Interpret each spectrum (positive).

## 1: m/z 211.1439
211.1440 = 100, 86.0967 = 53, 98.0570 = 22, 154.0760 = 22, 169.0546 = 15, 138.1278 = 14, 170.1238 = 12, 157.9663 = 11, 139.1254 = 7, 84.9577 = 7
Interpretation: Likely formula C11H18N2O2 ([M+H]+, ion C11H19N2O2+). Retention time: 329 s.

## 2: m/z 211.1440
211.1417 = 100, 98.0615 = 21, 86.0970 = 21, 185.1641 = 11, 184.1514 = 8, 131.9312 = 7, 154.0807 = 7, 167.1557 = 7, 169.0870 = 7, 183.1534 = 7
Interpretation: Low-mass fragments fit 86.0970 C5H12N+. Formula: undetermined. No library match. Retention time: 361 s.

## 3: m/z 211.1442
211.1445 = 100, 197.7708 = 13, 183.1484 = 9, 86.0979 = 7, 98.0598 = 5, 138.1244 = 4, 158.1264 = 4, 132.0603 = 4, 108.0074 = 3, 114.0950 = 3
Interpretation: Ion formula C11H19N2O2+; adduct and structure open. Retention time: 368 s.

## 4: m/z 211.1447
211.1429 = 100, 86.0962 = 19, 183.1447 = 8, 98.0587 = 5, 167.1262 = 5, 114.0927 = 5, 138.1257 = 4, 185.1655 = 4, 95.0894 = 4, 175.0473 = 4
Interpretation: Tentatively Cyclo(proline-leucine), CC(C)CC1NC(=O)C2CCCN2C1=O or a related isomer (C11H18N2O2, [M+H]+). Retention time: 355 s.

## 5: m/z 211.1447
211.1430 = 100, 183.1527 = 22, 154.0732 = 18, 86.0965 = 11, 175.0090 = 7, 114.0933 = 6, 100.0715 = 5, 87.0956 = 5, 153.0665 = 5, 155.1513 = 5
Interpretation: Ion formula C11H19N2O2+; adduct and structure open. Retention time: 356 s.

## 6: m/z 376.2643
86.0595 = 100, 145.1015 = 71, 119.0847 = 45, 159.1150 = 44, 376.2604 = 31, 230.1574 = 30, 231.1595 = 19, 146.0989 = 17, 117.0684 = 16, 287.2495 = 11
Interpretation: Likely formula C26H33NO ([M+H]+, ion C26H34NO+). This scan alone may not settle the call. (p = 0.81). Retention time: 348 s.
Annotated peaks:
  m/z 86.0595 C4H8NO+
  m/z 117.0684 C9H9+
  m/z 119.0847 C9H11+
  m/z 145.1015 C11H13+
  m/z 231.1595 C15H21NO+•
  m/z 376.2604 C26H34NO+ (precursor)

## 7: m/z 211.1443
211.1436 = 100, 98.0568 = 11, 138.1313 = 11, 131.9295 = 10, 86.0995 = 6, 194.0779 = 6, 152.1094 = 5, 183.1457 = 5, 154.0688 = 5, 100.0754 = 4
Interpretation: Ion formula C11H19N2O2+; adduct and structure open. Retention time: 339 s.

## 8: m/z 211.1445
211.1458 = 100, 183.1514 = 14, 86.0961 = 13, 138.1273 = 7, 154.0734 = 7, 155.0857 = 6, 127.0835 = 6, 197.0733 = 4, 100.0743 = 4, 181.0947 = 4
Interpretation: Low-mass fragments fit 138.1273 C9H16N+, 86.0961 C5H12N+. Formula: undetermined. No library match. Retention time: 356 s.

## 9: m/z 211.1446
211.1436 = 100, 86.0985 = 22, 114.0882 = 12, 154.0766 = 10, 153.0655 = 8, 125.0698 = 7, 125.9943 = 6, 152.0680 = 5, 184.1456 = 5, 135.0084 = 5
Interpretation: Tentative composition C11H19N2O2+. Retention time: 359 s.

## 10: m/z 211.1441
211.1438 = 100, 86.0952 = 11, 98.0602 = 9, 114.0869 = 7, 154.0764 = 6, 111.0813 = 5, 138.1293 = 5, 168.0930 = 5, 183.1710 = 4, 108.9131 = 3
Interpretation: Tentatively Cyclo(proline-leucine), CC(C)CC1NC(=O)C2CCCN2C1=O or a related isomer (C11H18N2O2, [M+H]+). Retention time: 340 s.

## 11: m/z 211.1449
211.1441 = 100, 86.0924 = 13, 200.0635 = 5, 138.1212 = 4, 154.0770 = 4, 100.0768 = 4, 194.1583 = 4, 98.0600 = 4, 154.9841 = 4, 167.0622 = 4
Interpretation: Ion formula C11H19N2O2+; adduct and structure open. This scan alone may not settle the call. Retention time: 344 s.

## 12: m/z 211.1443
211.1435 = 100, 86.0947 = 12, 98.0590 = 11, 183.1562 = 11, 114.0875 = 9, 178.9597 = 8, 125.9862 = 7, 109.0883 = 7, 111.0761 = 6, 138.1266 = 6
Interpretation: Ion formula C11H19N2O2+; adduct and structure open. Retention time: 362 s.

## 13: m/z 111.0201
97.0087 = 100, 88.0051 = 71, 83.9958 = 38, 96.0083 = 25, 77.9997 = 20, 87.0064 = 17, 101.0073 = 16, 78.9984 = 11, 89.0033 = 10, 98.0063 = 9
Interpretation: Tentative composition C2H8O3P+. This scan alone may not settle the call. Some main peaks are unassigned, so the spectrum may be mixed. Retention time: 354 s.

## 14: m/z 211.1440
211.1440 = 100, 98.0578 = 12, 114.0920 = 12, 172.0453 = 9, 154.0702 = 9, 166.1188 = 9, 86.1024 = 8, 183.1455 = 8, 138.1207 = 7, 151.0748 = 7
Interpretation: Ion formula C11H19N2O2+; adduct and structure open. Retention time: 372 s.

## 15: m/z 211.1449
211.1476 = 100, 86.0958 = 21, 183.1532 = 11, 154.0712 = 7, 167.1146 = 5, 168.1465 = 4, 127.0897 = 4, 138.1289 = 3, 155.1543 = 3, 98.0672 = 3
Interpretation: Low-mass fragments fit 155.1543 C9H19N2+, 86.0958 C5H12N+. Formula: undetermined. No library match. Retention time: 331 s.

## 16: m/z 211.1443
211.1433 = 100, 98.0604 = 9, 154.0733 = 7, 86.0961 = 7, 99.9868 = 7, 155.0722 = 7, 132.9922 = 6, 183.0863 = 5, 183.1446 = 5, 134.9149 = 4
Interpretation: Tentatively Cyclo(proline-leucine), CC(C)CC1NC(=O)C2CCCN2C1=O or a related isomer (C11H18N2O2, [M+H]+). Retention time: 333 s.

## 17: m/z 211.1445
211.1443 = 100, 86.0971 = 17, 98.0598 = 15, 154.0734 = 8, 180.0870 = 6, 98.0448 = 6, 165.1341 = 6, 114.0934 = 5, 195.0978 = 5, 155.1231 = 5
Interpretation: Likely formula C11H18N2O2 ([M+H]+, ion C11H19N2O2+). Retention time: 340 s.

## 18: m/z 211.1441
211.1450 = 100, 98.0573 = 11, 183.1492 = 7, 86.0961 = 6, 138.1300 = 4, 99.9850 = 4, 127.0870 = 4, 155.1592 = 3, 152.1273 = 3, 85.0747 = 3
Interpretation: Likely formula C11H18N2O2 ([M+H]+, ion C11H19N2O2+). Retention time: 357 s.

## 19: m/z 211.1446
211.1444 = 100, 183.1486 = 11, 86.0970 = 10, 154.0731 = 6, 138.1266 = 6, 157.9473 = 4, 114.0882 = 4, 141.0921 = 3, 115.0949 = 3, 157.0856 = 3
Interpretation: Tentatively Cyclo(proline-leucine), CC(C)CC1NC(=O)C2CCCN2C1=O or a related isomer (C11H18N2O2, [M+H]+). Likely class: Carboxylic acids and derivatives. (p = 0.65). Retention time: 357 s.
Annotated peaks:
  m/z 86.0970 C5H12N+ (C6H7NO2 lost)
  m/z 138.1266 C9H16N+ (C2H3NO2 lost)
  m/z 154.0731 C7H10N2O2+•
  m/z 183.1486 C10H19N2O+ (CO lost)
  m/z 211.1444 C11H19N2O2+ (precursor)
Candidates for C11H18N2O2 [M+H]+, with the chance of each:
  0.43 Cyclo(proline-leucine), CC(C)CC1NC(=O)C2CCCN2C1=O
  0.03 CCCCC1NC(=O)C2CCCN2C1=O
  0.54 something else

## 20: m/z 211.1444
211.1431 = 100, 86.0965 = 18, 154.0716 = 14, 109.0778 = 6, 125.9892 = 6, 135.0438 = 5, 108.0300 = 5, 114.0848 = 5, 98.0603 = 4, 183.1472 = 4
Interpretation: Ion formula C11H19N2O2+; adduct and structure open. This scan alone may not settle the call. Retention time: 348 s.

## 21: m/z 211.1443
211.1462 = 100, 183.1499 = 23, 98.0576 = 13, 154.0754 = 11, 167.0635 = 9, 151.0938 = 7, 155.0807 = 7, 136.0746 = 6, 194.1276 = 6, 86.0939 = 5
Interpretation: Losses from the precursor: CO to 183.1499, C4H8 to 155.0807. Formula: undetermined. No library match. Retention time: 359 s.

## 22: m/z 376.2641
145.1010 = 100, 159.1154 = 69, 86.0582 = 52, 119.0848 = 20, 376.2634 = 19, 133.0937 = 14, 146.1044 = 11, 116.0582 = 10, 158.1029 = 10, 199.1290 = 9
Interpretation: Ion formula C26H34NO+; adduct and structure open. This scan alone may not settle the call. (p = 0.94). Retention time: 345 s.
Annotated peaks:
  m/z 119.0848 C9H11+
  m/z 145.1010 C11H13+
  m/z 159.1154 C12H15+
  m/z 376.2634 C26H34NO+ (precursor)

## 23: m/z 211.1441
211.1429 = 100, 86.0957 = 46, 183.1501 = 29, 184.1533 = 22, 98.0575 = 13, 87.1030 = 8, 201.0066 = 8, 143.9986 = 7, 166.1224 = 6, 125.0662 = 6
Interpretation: Likely formula C11H18N2O2 ([M+H]+, ion C11H19N2O2+). (p = 0.87). Retention time: 336 s.
Annotated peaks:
  m/z 86.0957 C5H12N+ (C6H7NO2 lost)
  m/z 166.1224 C10H16NO+ (CH3NO lost)
  m/z 183.1501 C10H19N2O+ (CO lost)
  m/z 211.1429 C11H19N2O2+ (precursor)
Candidates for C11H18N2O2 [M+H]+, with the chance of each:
  0.19 Cyclo(proline-leucine), CC(C)CC1NC(=O)C2CCCN2C1=O
  0.81 something else

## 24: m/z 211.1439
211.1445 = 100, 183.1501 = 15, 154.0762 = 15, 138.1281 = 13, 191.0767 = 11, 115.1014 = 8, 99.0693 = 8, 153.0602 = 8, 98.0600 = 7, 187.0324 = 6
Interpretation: Tentatively Cyclo(proline-leucine), CC(C)CC1NC(=O)C2CCCN2C1=O or a related isomer (C11H18N2O2, [M+H]+). Retention time: 366 s.

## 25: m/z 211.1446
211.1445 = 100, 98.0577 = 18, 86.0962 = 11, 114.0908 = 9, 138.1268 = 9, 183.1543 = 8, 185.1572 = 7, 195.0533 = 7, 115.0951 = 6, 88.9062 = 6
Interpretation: Ion formula C11H19N2O2+; adduct and structure open. Retention time: 371 s.

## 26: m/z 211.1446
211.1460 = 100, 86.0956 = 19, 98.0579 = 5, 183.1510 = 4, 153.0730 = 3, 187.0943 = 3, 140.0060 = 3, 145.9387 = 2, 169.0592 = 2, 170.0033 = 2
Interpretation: Low-mass fragments fit 86.0956 C5H12N+. Formula: undetermined. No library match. Retention time: 335 s.

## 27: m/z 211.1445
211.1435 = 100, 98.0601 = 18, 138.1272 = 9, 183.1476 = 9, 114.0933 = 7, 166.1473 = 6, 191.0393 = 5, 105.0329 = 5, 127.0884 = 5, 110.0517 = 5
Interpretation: Tentatively Cyclo(proline-leucine), CC(C)CC1NC(=O)C2CCCN2C1=O or a related isomer (C11H18N2O2, [M+H]+). Likely class: Carboxylic acids and derivatives. (p = 0.65). Retention time: 332 s.
Annotated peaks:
  m/z 98.0601 C5H8NO+ (C6H11NO lost)
  m/z 105.0329 C7H5O+ (C4H14N2O lost)
  m/z 138.1272 C9H16N+ (C2H3NO2 lost)
  m/z 183.1476 C10H19N2O+ (CO lost)
  m/z 211.1435 C11H19N2O2+ (precursor)
Candidates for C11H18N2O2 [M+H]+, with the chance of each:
  0.43 Cyclo(proline-leucine), CC(C)CC1NC(=O)C2CCCN2C1=O
  0.10 CCCCC1NC(=O)C2CCCN2C1=O
  0.47 something else

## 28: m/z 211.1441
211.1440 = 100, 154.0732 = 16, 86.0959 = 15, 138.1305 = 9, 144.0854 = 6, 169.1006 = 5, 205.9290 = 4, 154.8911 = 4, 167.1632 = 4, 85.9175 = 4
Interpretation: Tentatively Cyclo(proline-leucine), CC(C)CC1NC(=O)C2CCCN2C1=O or a related isomer (C11H18N2O2, [M+H]+). Retention time: 363 s.

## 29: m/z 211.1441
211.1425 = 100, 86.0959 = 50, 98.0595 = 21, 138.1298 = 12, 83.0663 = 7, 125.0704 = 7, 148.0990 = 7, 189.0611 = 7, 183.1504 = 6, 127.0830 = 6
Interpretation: Likely formula C11H18N2O2 ([M+H]+, ion C11H19N2O2+). Likely class: Carboxylic acids and derivatives. (p = 0.88). Retention time: 352 s.
Annotated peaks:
  m/z 86.0959 C5H12N+ (C6H7NO2 lost)
  m/z 98.0595 C5H8NO+ (C6H11NO lost)
  m/z 125.0704 C6H9N2O+ (C5H10O lost)
  m/z 148.0990 C9H12N2+•
  m/z 211.1425 C11H19N2O2+ (precursor)
Candidates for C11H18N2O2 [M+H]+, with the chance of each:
  0.25 Cyclo(proline-leucine), CC(C)CC1NC(=O)C2CCCN2C1=O
  0.04 CCCCC1NC(=O)C2CCCN2C1=O
  0.71 something else

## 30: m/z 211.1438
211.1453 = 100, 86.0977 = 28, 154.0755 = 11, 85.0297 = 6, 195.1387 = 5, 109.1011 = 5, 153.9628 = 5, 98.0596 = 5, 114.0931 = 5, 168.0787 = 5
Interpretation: Likely formula C11H18N2O2 ([M+H]+, ion C11H19N2O2+). Retention time: 347 s.

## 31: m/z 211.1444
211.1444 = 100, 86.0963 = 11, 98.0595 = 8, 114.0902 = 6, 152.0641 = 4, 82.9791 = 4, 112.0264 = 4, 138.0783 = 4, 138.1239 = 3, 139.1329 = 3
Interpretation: Likely formula C11H18N2O2 ([M+H]+, ion C11H19N2O2+). (p = 0.85). Retention time: 353 s.
Annotated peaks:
  m/z 86.0963 C5H12N+ (C6H7NO2 lost)
  m/z 98.0595 C5H8NO+ (C6H11NO lost)
  m/z 112.0264 C4H4N2O2+•
  m/z 114.0902 C6H12NO+ (C5H7NO lost)
  m/z 138.0783 C7H10N2O+•
  m/z 211.1444 C11H19N2O2+ (precursor)
Candidates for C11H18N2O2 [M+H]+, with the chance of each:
  0.13 Cyclo(proline-leucine), CC(C)CC1NC(=O)C2CCCN2C1=O
  0.08 CCCCC1NC(=O)C2CCCN2C1=O
  0.79 something else

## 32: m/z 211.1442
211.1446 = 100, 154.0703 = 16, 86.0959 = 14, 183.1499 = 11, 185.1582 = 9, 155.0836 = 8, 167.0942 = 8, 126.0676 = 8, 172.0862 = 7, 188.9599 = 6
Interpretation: Likely formula C11H18N2O2 ([M+H]+, ion C11H19N2O2+). Retention time: 362 s.

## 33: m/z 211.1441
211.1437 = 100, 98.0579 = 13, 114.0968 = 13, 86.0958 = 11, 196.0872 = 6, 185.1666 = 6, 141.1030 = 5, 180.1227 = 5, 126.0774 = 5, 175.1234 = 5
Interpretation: Likely formula C11H18N2O2 ([M+H]+, ion C11H19N2O2+). Retention time: 368 s.

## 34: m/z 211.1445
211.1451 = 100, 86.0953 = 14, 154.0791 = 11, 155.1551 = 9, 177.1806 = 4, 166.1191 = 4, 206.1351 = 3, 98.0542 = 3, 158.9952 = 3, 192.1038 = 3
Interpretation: Likely formula C11H18N2O2 ([M+H]+, ion C11H19N2O2+). Retention time: 342 s.

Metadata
Species named by the depositors: Homo sapiens
Mass spectrometer: maXis
Material: culture supernatant
Extract: SPE, 100% methanol elution
Medium: reinforced clostridial medium
Strain: Corynebacterium sp. HFH0082
Setting: aerobic
Method: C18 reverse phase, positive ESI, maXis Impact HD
Project: HMP cultures full set
